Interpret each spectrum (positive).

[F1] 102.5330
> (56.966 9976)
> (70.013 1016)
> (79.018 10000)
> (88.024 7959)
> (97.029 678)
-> No annotation. The spectrum may be mixed. RT 548 s. Energy setting: 35.

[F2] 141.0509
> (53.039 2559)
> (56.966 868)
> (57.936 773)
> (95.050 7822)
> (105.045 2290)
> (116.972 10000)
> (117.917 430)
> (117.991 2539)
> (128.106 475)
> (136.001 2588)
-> No annotation. The spectrum may be mixed. RT 549 s. Energy setting: 35.

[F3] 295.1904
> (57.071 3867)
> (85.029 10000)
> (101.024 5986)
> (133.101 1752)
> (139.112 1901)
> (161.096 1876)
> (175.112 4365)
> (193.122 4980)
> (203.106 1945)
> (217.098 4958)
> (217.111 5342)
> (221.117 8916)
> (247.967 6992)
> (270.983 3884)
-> Fragments: 221.117 C13H17O3+, 193.122 C12H17O2+, 175.112 C12H15O+, 101.024 C4H5O3+, 85.029 C4H5O2+, 57.071 C4H9+. C17H27O4+; most likely C17H26O4 as [M+H]+. No structure assigned. RT 553 s. Energy setting: 35.

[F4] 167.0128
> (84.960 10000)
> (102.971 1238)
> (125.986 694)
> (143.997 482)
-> Reads as calcium adduct ion (CaC5H7N2O2+). RT 558 s. Energy setting: 35.

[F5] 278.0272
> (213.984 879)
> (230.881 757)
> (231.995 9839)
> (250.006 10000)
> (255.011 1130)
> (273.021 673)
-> Likely metal adduct ion. RT 568 s. Energy setting: 35.

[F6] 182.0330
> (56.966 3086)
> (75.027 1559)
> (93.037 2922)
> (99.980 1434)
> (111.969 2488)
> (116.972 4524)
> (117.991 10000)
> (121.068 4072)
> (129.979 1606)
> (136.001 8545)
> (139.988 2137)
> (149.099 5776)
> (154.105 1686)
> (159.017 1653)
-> No confident match or formula. The spectrum may be mixed. RT 574 s. Energy setting: 35.

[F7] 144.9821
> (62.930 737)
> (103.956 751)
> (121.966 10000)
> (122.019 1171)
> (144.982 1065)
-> Likely inorganic or metal-containing ion. RT 576 s. Energy setting: 35.

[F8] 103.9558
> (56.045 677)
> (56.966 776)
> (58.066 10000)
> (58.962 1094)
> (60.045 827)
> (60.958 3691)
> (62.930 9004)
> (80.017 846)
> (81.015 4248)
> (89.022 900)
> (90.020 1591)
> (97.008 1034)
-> No annotation. The spectrum may be mixed. RT 586 s. Energy setting: 35.

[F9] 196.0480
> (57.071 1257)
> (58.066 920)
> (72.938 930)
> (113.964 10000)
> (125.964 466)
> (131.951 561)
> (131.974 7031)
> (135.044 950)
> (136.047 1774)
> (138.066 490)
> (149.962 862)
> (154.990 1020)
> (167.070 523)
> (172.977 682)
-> No annotation. The spectrum may be mixed. RT 597 s. Energy setting: 35.

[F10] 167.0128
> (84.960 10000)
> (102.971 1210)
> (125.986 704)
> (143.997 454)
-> Reads as calcium adduct ion (CaC5H7N2O2+). RT 600 s. Energy setting: 35.

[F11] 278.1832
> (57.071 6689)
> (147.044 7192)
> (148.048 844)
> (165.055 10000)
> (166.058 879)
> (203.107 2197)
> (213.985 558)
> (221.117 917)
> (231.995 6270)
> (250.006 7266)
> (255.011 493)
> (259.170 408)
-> C17H25O3+; most likely C17H24O3 as [M+H]+. No structure assigned. The selected precursor is its M+1 isotope peak. RT 616 s. Energy setting: 35.

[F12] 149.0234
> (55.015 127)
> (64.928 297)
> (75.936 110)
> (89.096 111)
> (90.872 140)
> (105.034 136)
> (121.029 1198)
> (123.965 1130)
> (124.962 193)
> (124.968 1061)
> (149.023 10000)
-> Losses from the precursor: CO to 121.029, CO2 to 105.034. Fragments: 121.029 C7H5O2+, 105.034 C7H5O+. Ion formula probably C8H5O3+. May be an in-source fragment. RT 638 s. Energy setting: 35.

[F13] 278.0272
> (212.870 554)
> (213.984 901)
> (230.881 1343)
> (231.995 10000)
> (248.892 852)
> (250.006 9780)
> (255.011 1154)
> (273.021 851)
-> Likely metal adduct ion. RT 639 s. Energy setting: 35.

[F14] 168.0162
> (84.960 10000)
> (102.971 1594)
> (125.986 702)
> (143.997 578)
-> Likely inorganic or metal-containing ion. RT 639 s. Energy setting: 35.

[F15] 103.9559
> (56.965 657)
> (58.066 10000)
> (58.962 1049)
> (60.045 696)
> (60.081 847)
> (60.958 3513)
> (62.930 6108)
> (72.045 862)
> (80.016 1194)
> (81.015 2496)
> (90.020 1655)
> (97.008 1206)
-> Not annotated. The spectrum may be mixed. RT 639 s. Energy setting: 35.

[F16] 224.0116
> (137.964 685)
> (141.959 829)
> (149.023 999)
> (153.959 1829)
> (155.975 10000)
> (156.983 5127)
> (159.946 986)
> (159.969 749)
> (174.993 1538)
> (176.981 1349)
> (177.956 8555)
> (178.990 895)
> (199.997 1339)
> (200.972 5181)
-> Likely inorganic or metal-containing ion. The spectrum may be mixed. RT 642 s. Energy setting: 35.

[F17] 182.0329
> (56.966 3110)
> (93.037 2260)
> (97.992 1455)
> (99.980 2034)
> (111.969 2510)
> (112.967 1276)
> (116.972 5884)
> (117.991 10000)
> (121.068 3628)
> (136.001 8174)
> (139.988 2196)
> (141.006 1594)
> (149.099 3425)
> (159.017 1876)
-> Not annotated. RT 646 s. Energy setting: 35.

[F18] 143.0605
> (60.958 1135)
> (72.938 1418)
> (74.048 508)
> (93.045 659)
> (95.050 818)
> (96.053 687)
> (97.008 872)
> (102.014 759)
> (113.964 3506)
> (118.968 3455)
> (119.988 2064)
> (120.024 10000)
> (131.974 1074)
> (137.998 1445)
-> No annotation. The spectrum may be mixed. RT 646 s. Energy setting: 35.

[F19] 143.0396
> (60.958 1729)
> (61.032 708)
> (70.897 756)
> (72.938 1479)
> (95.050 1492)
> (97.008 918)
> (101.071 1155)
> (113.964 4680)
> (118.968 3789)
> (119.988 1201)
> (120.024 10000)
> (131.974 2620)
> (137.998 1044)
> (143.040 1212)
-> Not annotated. RT 656 s. Energy setting: 35.

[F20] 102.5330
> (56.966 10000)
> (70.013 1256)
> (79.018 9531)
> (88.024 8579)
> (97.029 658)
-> Unassigned. The spectrum may be mixed. RT 664 s. Energy setting: 35.

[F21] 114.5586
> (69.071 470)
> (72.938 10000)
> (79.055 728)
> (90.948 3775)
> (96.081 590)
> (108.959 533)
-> No annotation. The spectrum may be mixed. RT 667 s. Energy setting: 35.

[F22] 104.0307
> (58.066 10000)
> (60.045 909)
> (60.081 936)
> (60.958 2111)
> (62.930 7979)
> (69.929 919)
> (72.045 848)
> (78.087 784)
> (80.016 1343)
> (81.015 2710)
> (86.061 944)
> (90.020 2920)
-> Unassigned. The spectrum may be mixed. RT 672 s. Energy setting: 35.

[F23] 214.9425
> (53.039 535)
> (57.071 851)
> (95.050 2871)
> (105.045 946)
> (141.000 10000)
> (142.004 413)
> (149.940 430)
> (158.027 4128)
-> No annotation. The spectrum may be mixed. RT 676 s. Energy setting: 35.

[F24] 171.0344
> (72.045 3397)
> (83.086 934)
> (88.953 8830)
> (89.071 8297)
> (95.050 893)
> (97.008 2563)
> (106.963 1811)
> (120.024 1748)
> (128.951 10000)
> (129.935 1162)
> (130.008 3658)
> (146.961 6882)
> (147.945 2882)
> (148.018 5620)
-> No confident match or formula. The spectrum may be mixed. RT 677 s. Energy setting: 35.

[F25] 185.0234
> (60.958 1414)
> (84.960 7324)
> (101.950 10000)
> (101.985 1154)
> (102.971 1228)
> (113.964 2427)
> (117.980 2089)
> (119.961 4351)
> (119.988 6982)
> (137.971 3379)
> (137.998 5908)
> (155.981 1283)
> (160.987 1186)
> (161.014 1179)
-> Likely inorganic or metal-containing ion. RT 679 s. Energy setting: 35.

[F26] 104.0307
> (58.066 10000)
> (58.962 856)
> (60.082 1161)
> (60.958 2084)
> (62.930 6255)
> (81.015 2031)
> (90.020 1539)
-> No annotation. The spectrum may be mixed. RT 704 s. Energy setting: 35.

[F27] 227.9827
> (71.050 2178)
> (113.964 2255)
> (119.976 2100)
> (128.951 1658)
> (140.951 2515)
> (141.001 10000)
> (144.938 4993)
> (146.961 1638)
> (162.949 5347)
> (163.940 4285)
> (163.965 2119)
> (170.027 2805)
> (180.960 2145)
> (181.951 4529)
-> Likely inorganic or metal-containing ion. The spectrum may be mixed. RT 705 s. Energy setting: 35.

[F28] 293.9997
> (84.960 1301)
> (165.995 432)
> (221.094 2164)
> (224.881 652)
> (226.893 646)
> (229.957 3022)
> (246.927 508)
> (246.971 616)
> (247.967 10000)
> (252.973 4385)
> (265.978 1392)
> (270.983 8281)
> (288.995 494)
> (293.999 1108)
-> Likely inorganic or metal-containing ion. RT 705 s. Energy setting: 35.

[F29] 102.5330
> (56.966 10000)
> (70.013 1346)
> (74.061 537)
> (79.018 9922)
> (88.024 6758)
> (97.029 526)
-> No confident match or formula. The spectrum may be mixed. RT 708 s. Energy setting: 35.

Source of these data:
Mass spectrometer: Thermo Q Exactive HF hybrid Orbitrap
Run type: pooled QC
Sample metadata: material: Phytoplankton
Title: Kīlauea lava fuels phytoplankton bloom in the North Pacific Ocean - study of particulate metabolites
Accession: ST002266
